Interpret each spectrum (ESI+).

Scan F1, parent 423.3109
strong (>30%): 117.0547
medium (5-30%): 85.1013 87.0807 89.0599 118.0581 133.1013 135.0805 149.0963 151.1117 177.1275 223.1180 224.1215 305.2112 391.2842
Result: C25H43O5+; most likely C25H42O5 as [M+H]+. No structure assigned. Estimated probability 0.84. Retention 676 s.
Peaks: m/z 391.2842 C24H39O4+ (loss of CH4O); m/z 305.2112 C19H29O3+ (loss of C6H14O2); m/z 177.1275 C12H17O+; m/z 151.1117 C10H15O+; m/z 149.0963 C10H13O+; m/z 135.0805 C9H11O+; m/z 133.1013 C10H13+; m/z 117.0547 C5H9O3+; m/z 87.0807 C5H11O+; m/z 85.1013 C6H13+

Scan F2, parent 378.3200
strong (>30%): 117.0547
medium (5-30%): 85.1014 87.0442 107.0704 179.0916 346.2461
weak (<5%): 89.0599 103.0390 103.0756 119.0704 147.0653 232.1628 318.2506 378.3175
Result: [M+NH4]+ of C20H40O5; a weak lead is methyl 2-[2-(2-tridecoxyethoxy)ethoxy]acetate, CCCCCCCCCCCCCOCCOCCOCC(=O)OC or something close to it. Estimated probability 0.53. Retention 677 s.
Peaks: m/z 378.3175 C20H44NO5+ (precursor); m/z 179.0916 C7H15O5+ (loss of C13H29N); m/z 119.0704 C5H11O3+; m/z 117.0547 C5H9O3+; m/z 107.0704 C4H11O3+; m/z 87.0442 C4H7O2+; m/z 85.1014 C6H13+
Structure candidates for C20H40O5 [M+NH4]+, most likely first: methyl 2-[2-(2-tridecoxyethoxy)ethoxy]acetate, CCCCCCCCCCCCCOCCOCCOCC(=O)OC (0.53); something else (0.47)

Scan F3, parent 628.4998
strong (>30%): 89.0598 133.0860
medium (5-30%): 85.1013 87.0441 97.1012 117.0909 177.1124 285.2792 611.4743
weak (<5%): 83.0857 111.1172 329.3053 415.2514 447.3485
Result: [M+NH4]+ of C32H66O10; a weak lead is CCCCCCCCCCCCCCOCCOCCOCCOCCOCCOCCOCCOCCOCCO or something close to it. Class: Organooxygen compounds. Estimated probability 0.69. Retention 677 s.
Peaks: m/z 611.4743 C32H67O10+ (loss of NH3); m/z 285.2792 C18H37O2+; m/z 177.1124 C8H17O4+; m/z 133.0860 C6H13O3+; m/z 117.0909 C6H13O2+; m/z 97.1012 C7H13+; m/z 89.0598 C4H9O2+; m/z 87.0441 C4H7O2+; m/z 85.1013 C6H13+; m/z 83.0857 C6H11+
Structure candidates for C32H66O10 [M+NH4]+, most likely first: CCCCCCCCCCCCCCOCCOCCOCCOCCOCCOCCOCCOCCOCCO (0.69); something else (0.31)

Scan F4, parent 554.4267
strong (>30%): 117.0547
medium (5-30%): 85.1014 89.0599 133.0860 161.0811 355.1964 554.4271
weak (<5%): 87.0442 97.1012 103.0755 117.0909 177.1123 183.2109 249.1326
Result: [M+NH4]+ of C28H56O9; a weak lead is CCCCCCCCCCCCCOCCOCCOCCOCCOCCOCCOCC(=O)OC or something close to it. Class: Carboxylic acids and derivatives. Estimated probability 0.65. Retention 677 s.
Peaks: m/z 554.4271 C28H60NO9+ (precursor); m/z 355.1964 C15H31O9+ (loss of C13H29N); m/z 161.0811 C7H13O4+; m/z 133.0860 C6H13O3+; m/z 117.0547 C5H9O3+; m/z 89.0599 C4H9O2+; m/z 85.1014 C6H13+
Structure candidates for C28H56O9 [M+NH4]+, most likely first: CCCCCCCCCCCCCOCCOCCOCCOCCOCCOCCOCC(=O)OC (0.65); something else (0.35)

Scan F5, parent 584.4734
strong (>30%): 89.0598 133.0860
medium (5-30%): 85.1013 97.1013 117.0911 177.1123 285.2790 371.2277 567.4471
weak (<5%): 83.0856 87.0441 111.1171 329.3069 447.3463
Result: [M+NH4]+ of C30H62O9; a weak lead is CCCCCCCCCCCCCCOCCOCCOCCOCCOCCOCCOCCOCCO or something close to it. Class: Organooxygen compounds. Estimated probability 0.65. Retention 678 s.
Peaks: m/z 567.4471 C30H63O9+ (loss of NH3); m/z 371.2277 C16H35O9+; m/z 285.2790 C18H37O2+; m/z 177.1123 C8H17O4+; m/z 133.0860 C6H13O3+; m/z 117.0911 C6H13O2+; m/z 111.1171 C8H15+; m/z 97.1013 C7H13+; m/z 89.0598 C4H9O2+; m/z 87.0441 C4H7O2+; m/z 85.1013 C6H13+; m/z 83.0856 C6H11+
Structure candidates for C30H62O9 [M+NH4]+, most likely first: CCCCCCCCCCCCCCOCCOCCOCCOCCOCCOCCOCCOCCO (0.65); something else (0.35)

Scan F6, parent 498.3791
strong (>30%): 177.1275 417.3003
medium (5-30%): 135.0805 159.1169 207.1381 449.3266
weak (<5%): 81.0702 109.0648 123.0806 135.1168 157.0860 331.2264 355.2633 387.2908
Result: C28H52NO6+; most likely C28H48O6 as [M+NH4]+. No structure assigned. Estimated probability 0.89. Retention 678 s.
Peaks: m/z 449.3266 C27H45O5+ (loss of CH7NO); m/z 417.3003 C26H41O4+ (loss of C2H11NO2); m/z 387.2908 C25H39O3+ (loss of C3H13NO3); m/z 207.1381 C13H19O2+; m/z 177.1275 C12H17O+; m/z 159.1169 C12H15+; m/z 135.1168 C10H15+; m/z 135.0805 C9H11O+; m/z 109.0648 C7H9O+; m/z 81.0702 C6H9+

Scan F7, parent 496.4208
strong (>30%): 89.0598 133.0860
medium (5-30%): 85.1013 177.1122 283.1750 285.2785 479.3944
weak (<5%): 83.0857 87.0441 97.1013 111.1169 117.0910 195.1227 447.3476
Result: [M+NH4]+ of C26H54O7; a weak lead is 3,6,9,12,15,18-Hexaoxadotriacontan-1-ol, CCCCCCCCCCCCCCOCCOCCOCCOCCOCCOCCO or something close to it. Class: Organooxygen compounds. Estimated probability 0.59. Retention 679 s.
Peaks: m/z 479.3944 C26H55O7+ (loss of NH3); m/z 283.1750 C12H27O7+; m/z 97.1013 C7H13+; m/z 85.1013 C6H13+
Structure candidates for C26H54O7 [M+NH4]+, most likely first: 3,6,9,12,15,18-Hexaoxadotriacontan-1-ol, CCCCCCCCCCCCCCOCCOCCOCCOCCOCCOCCO (0.59); something else (0.41)

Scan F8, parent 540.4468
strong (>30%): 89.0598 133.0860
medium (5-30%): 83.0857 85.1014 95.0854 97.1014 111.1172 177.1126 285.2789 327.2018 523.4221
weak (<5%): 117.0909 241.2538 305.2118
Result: [M+NH4]+ of C28H58O8; a weak lead is CCCCCCCCCCCCCCOCCOCCOCCOCCOCCOCCOCCO or something close to it. Class: Organooxygen compounds. Estimated probability 0.52. Retention 680 s.
Peaks: m/z 523.4221 C28H59O8+ (loss of NH3); m/z 327.2018 C14H31O8+; m/z 285.2789 C18H37O2+; m/z 111.1172 C8H15+; m/z 97.1014 C7H13+; m/z 95.0854 C7H11+; m/z 85.1014 C6H13+; m/z 83.0857 C6H11+
Structure candidates for C28H58O8 [M+NH4]+, most likely first: CCCCCCCCCCCCCCOCCOCCOCCOCCOCCOCCOCCO (0.52); something else (0.48)

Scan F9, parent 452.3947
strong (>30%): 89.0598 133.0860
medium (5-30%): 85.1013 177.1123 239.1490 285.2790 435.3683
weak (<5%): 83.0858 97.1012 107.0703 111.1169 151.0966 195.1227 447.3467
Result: [M+NH4]+ of C24H50O6; a weak lead is CCCCCCCCCCCCCCOCCOCCOCCOCCOCCO or something close to it. Class: Organooxygen compounds. Estimated probability 0.54. Retention 680 s.
Peaks: m/z 435.3683 C24H51O6+ (loss of NH3); m/z 239.1490 C10H23O6+; m/z 151.0966 C6H15O4+; m/z 97.1012 C7H13+; m/z 85.1013 C6H13+
Structure candidates for C24H50O6 [M+NH4]+, most likely first: CCCCCCCCCCCCCCOCCOCCOCCOCCOCCO (0.54); something else (0.46)

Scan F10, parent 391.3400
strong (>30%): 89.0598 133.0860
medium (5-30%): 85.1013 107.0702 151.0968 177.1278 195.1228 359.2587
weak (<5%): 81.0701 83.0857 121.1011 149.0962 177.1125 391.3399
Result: [M+H]+ of C22H46O5; a weak lead is 2-[2-[2-(2-tetradecoxyethoxy)ethoxy]ethoxy]ethanol, CCCCCCCCCCCCCCOCCOCCOCCOCCO or something close to it. Class: Organooxygen compounds. Estimated probability 0.50. Retention 680 s.
Peaks: m/z 391.3399 C22H47O5+ (precursor); m/z 195.1228 C8H19O5+ (loss of C14H28); m/z 177.1278 C12H17O+; m/z 151.0968 C6H15O4+; m/z 149.0962 C10H13O+; m/z 121.1011 C9H13+; m/z 107.0702 C4H11O3+; m/z 85.1013 C6H13+; m/z 83.0857 C6H11+; m/z 81.0701 C6H9+
Structure candidates for C22H46O5 [M+H]+, most likely first: 2-[2-[2-(2-tetradecoxyethoxy)ethoxy]ethoxy]ethanol, CCCCCCCCCCCCCCOCCOCCOCCOCCO (0.37); something else (0.63)

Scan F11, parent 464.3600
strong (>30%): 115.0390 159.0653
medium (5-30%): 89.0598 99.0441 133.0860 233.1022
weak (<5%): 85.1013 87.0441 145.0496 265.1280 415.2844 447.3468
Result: C24H50NO7+; most likely C24H46O7 as [M+NH4]+. No structure assigned. Estimated probability 0.77. Retention 681 s.
Peaks: m/z 233.1022 C10H17O6+; m/z 159.0653 C7H11O4+; m/z 115.0390 C5H7O3+; m/z 99.0441 C5H7O2+; m/z 87.0441 C4H7O2+; m/z 85.1013 C6H13+

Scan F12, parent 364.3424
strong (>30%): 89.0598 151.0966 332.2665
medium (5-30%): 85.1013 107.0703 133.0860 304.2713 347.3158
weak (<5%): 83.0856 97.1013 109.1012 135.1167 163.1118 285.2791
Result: [M+NH4]+ of C20H42O4; a weak lead is 2-[2-(2-tetradecoxyethoxy)ethoxy]ethanol, CCCCCCCCCCCCCCOCCOCCOCCO or something close to it. Class: Organooxygen compounds. Estimated probability 0.60. Retention 682 s.
Peaks: m/z 347.3158 C20H43O4+ (loss of NH3); m/z 151.0966 C6H15O4+; m/z 107.0703 C4H11O3+; m/z 85.1013 C6H13+
Structure candidates for C20H42O4 [M+NH4]+, most likely first: 2-[2-(2-tetradecoxyethoxy)ethoxy]ethanol, CCCCCCCCCCCCCCOCCOCCOCCO (0.60); something else (0.40)

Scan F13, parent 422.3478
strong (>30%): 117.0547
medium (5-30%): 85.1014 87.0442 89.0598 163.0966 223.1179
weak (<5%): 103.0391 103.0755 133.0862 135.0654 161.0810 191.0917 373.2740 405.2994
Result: [M+NH4]+ of C22H44O6; a weak lead is methyl 2-[2-[2-(2-tridecoxyethoxy)ethoxy]ethoxy]acetate, CCCCCCCCCCCCCOCCOCCOCCOCC(=O)OC or something close to it. Class: Carboxylic acids and derivatives. Estimated probability 0.62. Retention 682 s.
Peaks: m/z 223.1179 C9H19O6+ (loss of C13H29N); m/z 163.0966 C7H15O4+; m/z 117.0547 C5H9O3+; m/z 87.0442 C4H7O2+; m/z 85.1014 C6H13+
Structure candidates for C22H44O6 [M+NH4]+, most likely first: methyl 2-[2-[2-(2-tridecoxyethoxy)ethoxy]ethoxy]acetate, CCCCCCCCCCCCCOCCOCCOCCOCC(=O)OC (0.62); something else (0.38)

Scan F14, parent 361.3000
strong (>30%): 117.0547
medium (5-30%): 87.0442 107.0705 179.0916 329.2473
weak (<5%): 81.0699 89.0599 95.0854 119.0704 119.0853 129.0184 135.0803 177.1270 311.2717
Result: Small ions: 117.0547 C5H9O3+, 107.0705 C4H11O3+, 87.0442 C4H7O2+. No formula scored well. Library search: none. Retention 683 s.

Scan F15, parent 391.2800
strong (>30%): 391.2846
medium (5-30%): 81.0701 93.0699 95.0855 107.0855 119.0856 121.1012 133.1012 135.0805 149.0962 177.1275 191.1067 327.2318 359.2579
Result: Small ions: 149.0962 C10H13O+, 135.0805 C9H11O+, 133.1012 C10H13+, 121.1012 C9H13+, 119.0856 C9H11+, 107.0855 C8H11+, 95.0855 C7H11+, 93.0699 C7H9+, 81.0701 C6H9+. No formula scored well. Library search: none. Retention 683 s.

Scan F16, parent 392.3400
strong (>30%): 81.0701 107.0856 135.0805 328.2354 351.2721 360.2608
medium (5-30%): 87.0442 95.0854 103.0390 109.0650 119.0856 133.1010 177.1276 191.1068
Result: Small ions: 135.0805 C9H11O+, 133.1010 C10H13+, 119.0856 C9H11+, 109.0650 C7H9O+, 107.0856 C8H11+, 103.0390 C4H7O3+, 95.0854 C7H11+, 87.0442 C4H7O2+, 81.0701 C6H9+. No formula scored well. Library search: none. Retention 684 s.

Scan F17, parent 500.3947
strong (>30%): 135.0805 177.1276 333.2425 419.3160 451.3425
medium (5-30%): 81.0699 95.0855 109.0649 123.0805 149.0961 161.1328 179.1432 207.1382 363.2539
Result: C28H54NO6+; most likely C28H50O6 as [M+NH4]+. No structure assigned. Estimated probability 0.90. Retention 690 s.
Peaks: m/z 451.3425 C27H47O5+ (loss of CH7NO); m/z 419.3160 C26H43O4+ (loss of C2H11NO2); m/z 207.1382 C13H19O2+; m/z 179.1432 C12H19O+; m/z 177.1276 C12H17O+; m/z 161.1328 C12H17+; m/z 149.0961 C10H13O+; m/z 135.0805 C9H11O+; m/z 123.0805 C8H11O+; m/z 109.0649 C7H9O+; m/z 95.0855 C7H11+; m/z 81.0699 C6H9+

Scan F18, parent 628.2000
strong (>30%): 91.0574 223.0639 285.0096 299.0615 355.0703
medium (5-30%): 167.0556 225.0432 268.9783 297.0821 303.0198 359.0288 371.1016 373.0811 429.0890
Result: Reads as siloxane background ion. Estimated probability 0.95. Retention 691 s.

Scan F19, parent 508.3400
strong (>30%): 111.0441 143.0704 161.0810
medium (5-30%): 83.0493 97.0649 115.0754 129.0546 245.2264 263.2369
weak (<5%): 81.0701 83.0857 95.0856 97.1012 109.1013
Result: Formula candidates: C25H51NO7P+ (score 0.65, explains 100%). Under C25H51NO7P+: assigned ions: 263.2369 C18H31O+, 245.2264 C18H29+, 161.0810 C7H13O4+, 143.0704 C7H11O3+, 129.0546 C6H9O3+, 115.0754 C6H11O2+, 111.0441 C6H7O2+, 97.0649 C6H9O+, 95.0856 C7H11+, 83.0857 C6H11+, 83.0493 C5H7O+, 81.0701 C6H9+. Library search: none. Retention 691 s.

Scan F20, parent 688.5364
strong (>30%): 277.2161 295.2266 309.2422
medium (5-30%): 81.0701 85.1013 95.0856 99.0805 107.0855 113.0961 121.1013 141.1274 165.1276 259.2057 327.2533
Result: Formula candidates: C38H74NO9+ (score 0.82, explains 100%). Top candidate: [M+H]+ of C38H73NO9. Under C38H74NO9+: peaks explained: 327.2533 C19H35O4+, 309.2422 C19H33O3+, 295.2266 C18H31O3+, 277.2161 C18H29O2+, 259.2057 C18H27O+, 165.1276 C11H17O+, 141.1274 C9H17O+, 121.1013 C9H13+, 113.0961 C7H13O+, 107.0855 C8H11+, 99.0805 C6H11O+, 95.0856 C7H11+, 85.1013 C6H13+, 81.0701 C6H9+. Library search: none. Retention 692 s.

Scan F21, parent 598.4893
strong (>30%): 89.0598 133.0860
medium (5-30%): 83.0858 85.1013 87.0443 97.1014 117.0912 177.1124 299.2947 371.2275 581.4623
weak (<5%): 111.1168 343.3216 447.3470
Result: [M+NH4]+ of C31H64O9; a weak lead is CCCCCCCCCCCCCCCOCCOCCOCCOCCOCCOCCOCCOCCO or something close to it. Class: Organooxygen compounds. Estimated probability 0.68. Retention 693 s.
Peaks: m/z 581.4623 C31H65O9+ (loss of NH3); m/z 371.2275 C16H35O9+; m/z 299.2947 C19H39O2+; m/z 117.0912 C6H13O2+; m/z 111.1168 C8H15+; m/z 97.1014 C7H13+; m/z 87.0443 C4H7O2+; m/z 85.1013 C6H13+; m/z 83.0858 C6H11+
Structure candidates for C31H64O9 [M+NH4]+, most likely first: CCCCCCCCCCCCCCCOCCOCCOCCOCCOCCOCCOCCOCCO (0.68); something else (0.32)

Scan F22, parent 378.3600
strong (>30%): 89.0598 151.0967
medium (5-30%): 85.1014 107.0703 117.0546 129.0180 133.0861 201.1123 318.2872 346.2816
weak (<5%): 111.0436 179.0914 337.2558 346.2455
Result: [M+NH4]+ of C21H44O4; a weak lead is 2-[2-(2-pentadecoxyethoxy)ethoxy]ethanol, CCCCCCCCCCCCCCCOCCOCCOCCO or something close to it. Class: Organooxygen compounds. Estimated probability 0.62. Retention 693 s.
Peaks: m/z 151.0967 C6H15O4+; m/z 117.0546 C5H9O3+; m/z 107.0703 C4H11O3+; m/z 85.1014 C6H13+
Structure candidates for C21H44O4 [M+NH4]+, most likely first: 2-[2-(2-pentadecoxyethoxy)ethoxy]ethanol, CCCCCCCCCCCCCCCOCCOCCOCCO (0.62); something else (0.38)

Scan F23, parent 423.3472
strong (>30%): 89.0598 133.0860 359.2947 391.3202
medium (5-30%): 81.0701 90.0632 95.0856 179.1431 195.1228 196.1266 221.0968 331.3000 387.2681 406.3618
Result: C26H47O4+; most likely C26H46O4 as [M+H]+. No structure assigned. A better scan would help confirm this. Estimated probability 0.90. Retention 694 s.
Peaks: m/z 391.3202 C25H43O3+ (loss of CH4O); m/z 359.2947 C24H39O2+ (loss of C2H8O2); m/z 331.3000 C23H39O+ (loss of C3H8O3); m/z 179.1431 C12H19O+; m/z 95.0856 C7H11+; m/z 81.0701 C6H9+

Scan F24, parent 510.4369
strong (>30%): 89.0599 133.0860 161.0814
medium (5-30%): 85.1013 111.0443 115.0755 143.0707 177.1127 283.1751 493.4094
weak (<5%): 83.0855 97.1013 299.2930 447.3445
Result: [M+NH4]+ of C27H56O7; a weak lead is CCCCCCCCCCCCCCCOCCOCCOCCOCCOCCOCCO or something close to it. Estimated probability 0.51. Retention 695 s.
Peaks: m/z 493.4094 C27H57O7+ (loss of NH3); m/z 283.1751 C12H27O7+; m/z 161.0814 C7H13O4+; m/z 143.0707 C7H11O3+; m/z 115.0755 C6H11O2+; m/z 111.0443 C6H7O2+; m/z 97.1013 C7H13+; m/z 85.1013 C6H13+; m/z 83.0855 C6H11+
Structure candidates for C27H56O7 [M+NH4]+, most likely first: CCCCCCCCCCCCCCCOCCOCCOCCOCCOCCOCCO (0.27); something else (0.73)

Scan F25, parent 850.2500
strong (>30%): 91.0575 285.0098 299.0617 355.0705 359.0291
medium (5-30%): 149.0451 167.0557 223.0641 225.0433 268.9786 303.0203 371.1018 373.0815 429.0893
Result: Reads as siloxane background ion. Estimated probability 0.95. Retention 697 s.

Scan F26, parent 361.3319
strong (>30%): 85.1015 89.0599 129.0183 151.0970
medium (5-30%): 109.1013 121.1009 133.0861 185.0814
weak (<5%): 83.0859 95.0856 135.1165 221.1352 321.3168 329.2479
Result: [M+H]+ of C21H44O4; a weak lead is 2-[2-(2-pentadecoxyethoxy)ethoxy]ethanol, CCCCCCCCCCCCCCCOCCOCCOCCO or something close to it. Class: Organooxygen compounds. Estimated probability 0.52. Retention 697 s.
Peaks: m/z 151.0970 C6H15O4+; m/z 135.1165 C10H15+; m/z 121.1009 C9H13+; m/z 109.1013 C8H13+; m/z 95.0856 C7H11+; m/z 85.1015 C6H13+
Structure candidates for C21H44O4 [M+H]+, most likely first: 2-[2-(2-pentadecoxyethoxy)ethoxy]ethanol, CCCCCCCCCCCCCCCOCCOCCOCCO (0.43); something else (0.57)

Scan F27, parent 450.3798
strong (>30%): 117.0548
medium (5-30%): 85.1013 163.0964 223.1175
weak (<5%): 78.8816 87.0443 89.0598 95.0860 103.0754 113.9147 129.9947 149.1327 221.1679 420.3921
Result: Likely methyl 2-[2-[2-(2-pentadecoxyethoxy)ethoxy]ethoxy]acetate, CCCCCCCCCCCCCCCOCCOCCOCCOCC(=O)OC or a close isomer (C24H48O6, [M+NH4]+). Estimated probability 0.71. Retention 701 s.
Peaks: m/z 223.1175 C9H19O6+; m/z 163.0964 C7H15O4+; m/z 117.0548 C5H9O3+; m/z 87.0443 C4H7O2+; m/z 85.1013 C6H13+
Structure candidates for C24H48O6 [M+NH4]+, most likely first: methyl 2-[2-[2-(2-pentadecoxyethoxy)ethoxy]ethoxy]acetate, CCCCCCCCCCCCCCCOCCOCCOCCOCC(=O)OC (0.71); something else (0.29)

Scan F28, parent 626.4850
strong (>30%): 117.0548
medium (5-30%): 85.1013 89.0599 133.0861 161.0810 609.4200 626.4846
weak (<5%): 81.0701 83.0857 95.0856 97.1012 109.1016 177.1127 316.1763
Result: [M+NH4]+ of C32H64O10; a weak lead is CCCCCCCCCCCCCCCOCCOCCOCCOCCOCCOCCOCCOCC(=O)OC or something close to it. Class: Carboxylic acids and derivatives. Estimated probability 0.57. Retention 702 s.
Peaks: m/z 626.4846 C32H68NO10+ (precursor); m/z 177.1127 C8H17O4+; m/z 161.0810 C7H13O4+; m/z 133.0861 C6H13O3+; m/z 117.0548 C5H9O3+; m/z 95.0856 C7H11+; m/z 89.0599 C4H9O2+; m/z 85.1013 C6H13+; m/z 83.0857 C6H11+
Structure candidates for C32H64O10 [M+NH4]+, most likely first: CCCCCCCCCCCCCCCOCCOCCOCCOCCOCCOCCOCCOCC(=O)OC (0.57); CCCCCCCCCCCCCCCOCCOCCOCCOCCOCCOCCOCCOCCC(=O)O (0.05); something else (0.38)

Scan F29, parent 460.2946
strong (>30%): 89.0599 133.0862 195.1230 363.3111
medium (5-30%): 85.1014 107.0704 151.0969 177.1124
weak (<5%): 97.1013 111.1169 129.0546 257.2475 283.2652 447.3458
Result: Likely CCCCCCCCCCCCOCCOCCOCCOCCOS(=O)(=O)O or a close isomer (C20H42O8S, [M+NH4]+). Class: Organic sulfuric acids and derivatives. Estimated probability 0.75. Retention 703 s.
Peaks: m/z 363.3111 C20H43O5+ (loss of H3NO3S); m/z 195.1230 C8H19O5+; m/z 177.1124 C8H17O4+; m/z 151.0969 C6H15O4+; m/z 133.0862 C6H13O3+; m/z 107.0704 C4H11O3+; m/z 89.0599 C4H9O2+; m/z 85.1014 C6H13+
Structure candidates for C20H42O8S [M+NH4]+, most likely first: CCCCCCCCCCCCOCCOCCOCCOCCOS(=O)(=O)O (0.75); something else (0.25)

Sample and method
Source given for the study: environmental samples
Mass spectrometer: Q Exactive
Study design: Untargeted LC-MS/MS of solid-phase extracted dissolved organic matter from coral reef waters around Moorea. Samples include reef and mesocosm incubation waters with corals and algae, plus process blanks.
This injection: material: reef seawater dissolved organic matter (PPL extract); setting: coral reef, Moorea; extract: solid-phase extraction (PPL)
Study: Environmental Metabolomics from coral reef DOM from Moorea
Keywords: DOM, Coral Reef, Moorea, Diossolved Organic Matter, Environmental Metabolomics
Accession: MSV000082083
